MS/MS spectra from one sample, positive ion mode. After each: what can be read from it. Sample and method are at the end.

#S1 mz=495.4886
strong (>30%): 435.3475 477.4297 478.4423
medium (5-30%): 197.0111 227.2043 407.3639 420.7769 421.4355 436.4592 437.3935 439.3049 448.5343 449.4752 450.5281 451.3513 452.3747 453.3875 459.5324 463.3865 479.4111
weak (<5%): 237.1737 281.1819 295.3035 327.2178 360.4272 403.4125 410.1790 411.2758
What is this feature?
Ion formula probably C31H63N2O2+. This scan alone may not settle the call. Much of the strong signal is not assigned to this ion. It comes off at 2287 s.

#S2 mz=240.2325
strong (>30%): 240.2321 [C15H30NO+ precursor]
medium (5-30%): 100.1122 [C6H14N+] 181.1698
weak (<5%): 95.0856 97.1012 [C7H13+] 98.0966 [C6H12N+] 100.0761 [C5H10NO+] 109.1013 111.0804 111.1171 114.0915 [C6H12NO+] 121.1011 123.1168 [C9H15+] 125.0961 125.1076 128.1069 135.1171 136.1121 138.1279 141.1274 [C9H17O+] 142.1228 143.1179 149.1326 156.1382 164.1435 205.1950 [C15H25+] 223.1805 223.2053 [C15H27O+]
Which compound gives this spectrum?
Ion formula probably C15H30NO+. Confidence 0.64. It comes off at 2287 s.

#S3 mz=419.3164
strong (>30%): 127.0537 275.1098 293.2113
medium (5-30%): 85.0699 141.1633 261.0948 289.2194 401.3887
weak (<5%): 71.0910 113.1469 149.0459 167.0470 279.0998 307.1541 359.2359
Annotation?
Ion formula probably C26H43O4+. This scan alone may not settle the call. Much of the strong signal is not assigned to this ion. It comes off at 2291 s.

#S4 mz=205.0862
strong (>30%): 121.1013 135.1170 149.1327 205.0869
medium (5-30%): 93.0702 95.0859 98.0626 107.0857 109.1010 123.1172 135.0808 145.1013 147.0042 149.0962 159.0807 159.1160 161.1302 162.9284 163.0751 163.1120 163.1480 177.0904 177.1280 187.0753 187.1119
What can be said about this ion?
Composition C12H13O3+; not identified further. This scan alone may not settle the call. It comes off at 2291 s.

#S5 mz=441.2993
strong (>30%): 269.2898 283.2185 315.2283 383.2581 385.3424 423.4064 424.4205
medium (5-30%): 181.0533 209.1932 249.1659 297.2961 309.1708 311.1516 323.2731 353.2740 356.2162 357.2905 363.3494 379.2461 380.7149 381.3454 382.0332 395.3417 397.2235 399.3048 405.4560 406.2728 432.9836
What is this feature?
Ion formula probably C26H42NaO4+. This scan alone may not settle the call. It comes off at 2296 s.

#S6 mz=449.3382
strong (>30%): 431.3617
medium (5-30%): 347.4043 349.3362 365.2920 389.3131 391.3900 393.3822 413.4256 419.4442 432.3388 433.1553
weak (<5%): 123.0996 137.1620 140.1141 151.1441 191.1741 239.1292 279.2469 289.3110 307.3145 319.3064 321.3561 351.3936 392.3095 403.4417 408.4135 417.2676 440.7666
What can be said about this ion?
Ion formula probably C26H45N2O4+. Much of the strong signal is not assigned to this ion. It comes off at 2301 s.

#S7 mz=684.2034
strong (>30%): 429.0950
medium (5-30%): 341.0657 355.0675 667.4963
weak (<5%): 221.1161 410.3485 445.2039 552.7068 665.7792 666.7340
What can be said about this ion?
Likely siloxane background ion. This scan alone may not settle the call. Confidence 0.93. It comes off at 2305 s.

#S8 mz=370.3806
strong (>30%): 352.3696 [C22H46N3+] 353.2727
medium (5-30%): 278.2304 282.0835 296.1423 310.2347 311.1891 314.3544 [C19H44N3+] 325.3460 328.1849 336.4059
weak (<5%): 155.0688 165.1365 216.1519 239.0912 254.3214 275.2632 283.0779 286.3472 300.1754 323.3125 327.1773 334.2651 335.1488 338.3800 339.2860 340.3083 355.1788
What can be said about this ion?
Ion formula probably C22H48N3O+. This scan alone may not settle the call. Confidence 0.77. It comes off at 2317 s.

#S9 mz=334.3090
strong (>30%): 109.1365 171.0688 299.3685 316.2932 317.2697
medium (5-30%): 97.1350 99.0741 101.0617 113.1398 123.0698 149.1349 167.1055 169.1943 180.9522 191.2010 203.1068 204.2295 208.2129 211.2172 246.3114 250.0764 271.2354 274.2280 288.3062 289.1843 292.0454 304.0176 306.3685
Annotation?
Ion formula probably C22H40NO+. This scan alone may not settle the call. It comes off at 2320 s.

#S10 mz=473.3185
strong (>30%): 361.1926 [C21H30O3P+]
medium (5-30%): 305.1303 [C17H22O3P+] 417.2551 [C25H38O3P+]
weak (<5%): 249.0666
Best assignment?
Likely formula C29H45O3P ([M+H]+, ion C29H46O3P+). Class: Benzene and substituted derivatives. Confidence 0.76. It comes off at 2321 s.
Candidates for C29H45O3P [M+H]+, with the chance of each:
30% bis(2,4-ditert-butylphenyl) methyl phosphite, COP(Oc1ccc(C(C)(C)C)cc1C(C)(C)C)Oc1ccc(C(C)(C)C)cc1C(C)(C)C
16% CC(C)(C)c1ccc(OP(C)(=O)Oc2ccc(C(C)(C)C)cc2C(C)(C)C)c(C(C)(C)C)c1
54% other

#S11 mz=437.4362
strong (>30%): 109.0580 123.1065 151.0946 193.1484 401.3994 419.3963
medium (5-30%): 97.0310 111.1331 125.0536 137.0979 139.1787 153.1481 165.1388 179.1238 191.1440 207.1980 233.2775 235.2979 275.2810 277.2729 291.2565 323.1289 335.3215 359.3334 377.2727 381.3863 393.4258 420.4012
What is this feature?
Composition C29H57O2+; not identified further. This scan alone may not settle the call. Much of the strong signal is not assigned to this ion. It comes off at 2327 s.

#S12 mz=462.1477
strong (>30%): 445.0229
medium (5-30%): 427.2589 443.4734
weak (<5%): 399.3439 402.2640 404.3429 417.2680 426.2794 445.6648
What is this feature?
Ion formula probably C22H30ClNNaO4S+. This scan alone may not settle the call. Much of the strong signal is not assigned to this ion. It comes off at 2332 s.

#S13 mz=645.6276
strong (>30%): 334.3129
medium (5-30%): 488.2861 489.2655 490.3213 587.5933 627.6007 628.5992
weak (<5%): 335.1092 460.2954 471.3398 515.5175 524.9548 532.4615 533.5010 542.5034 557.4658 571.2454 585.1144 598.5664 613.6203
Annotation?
Candidate ion formulas, none certain: C42H81N2O2+ (46% of fragment height). If C42H81N2O2+: assigned ions: 628.5992 C42H78NO2+, 533.5010 C34H65N2O2+, 334.3129 C22H40NO+. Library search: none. It comes off at 2340 s.

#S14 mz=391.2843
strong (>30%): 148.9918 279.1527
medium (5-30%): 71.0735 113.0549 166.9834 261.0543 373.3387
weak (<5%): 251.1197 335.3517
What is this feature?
Composition C24H39O4+; not identified further. This scan alone may not settle the call. Much of the strong signal is not assigned to this ion. It comes off at 2343 s.

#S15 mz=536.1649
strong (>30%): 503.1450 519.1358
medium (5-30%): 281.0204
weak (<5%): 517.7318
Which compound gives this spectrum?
Likely siloxane background ion. This scan alone may not settle the call. Confidence 0.93. It comes off at 2346 s.

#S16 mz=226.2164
strong (>30%): 226.2168 [C14H28NO+ precursor]
medium (5-30%): 100.1123 [C6H14N+] 167.1544
weak (<5%): 111.0919 122.0964 123.1171 [C9H15+] 141.1276 [C9H17O+] 142.1229 143.1183 150.1280 155.1180 166.0845 166.1591 [C11H20N+] 168.1749 [C11H22N+] 169.1339 208.1696 209.1651
What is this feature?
Ion formula probably C14H28NO+. This spectrum alone may not be enough to confirm it. Confidence 0.73. It comes off at 2346 s.

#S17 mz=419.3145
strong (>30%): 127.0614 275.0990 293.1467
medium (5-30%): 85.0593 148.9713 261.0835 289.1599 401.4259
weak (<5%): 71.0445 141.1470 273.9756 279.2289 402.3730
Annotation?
Ion formula probably C26H43O4+. This scan alone may not settle the call. Much of the strong signal is not assigned to this ion. It comes off at 2359 s.

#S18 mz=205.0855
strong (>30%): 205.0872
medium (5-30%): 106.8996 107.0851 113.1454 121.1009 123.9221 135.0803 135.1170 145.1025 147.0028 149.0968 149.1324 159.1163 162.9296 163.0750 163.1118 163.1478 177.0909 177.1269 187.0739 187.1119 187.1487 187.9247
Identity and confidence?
Composition C12H13O3+; not identified further. This scan alone may not settle the call. It comes off at 2359 s.

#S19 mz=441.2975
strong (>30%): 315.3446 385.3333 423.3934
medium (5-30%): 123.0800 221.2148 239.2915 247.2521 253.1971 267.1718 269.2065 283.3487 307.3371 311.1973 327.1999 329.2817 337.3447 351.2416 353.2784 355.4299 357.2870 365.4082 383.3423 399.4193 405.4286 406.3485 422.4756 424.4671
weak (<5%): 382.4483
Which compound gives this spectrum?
Ion formula probably C26H42NaO4+. This ion alone may not settle the call. It comes off at 2362 s.

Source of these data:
Sample origin: Homo sapiens
Mass spectrometer: LTQ Orbitrap Velos
Time: 0 h
Material: primary lung fibroblasts
Treatment: mock infection (control)
Method: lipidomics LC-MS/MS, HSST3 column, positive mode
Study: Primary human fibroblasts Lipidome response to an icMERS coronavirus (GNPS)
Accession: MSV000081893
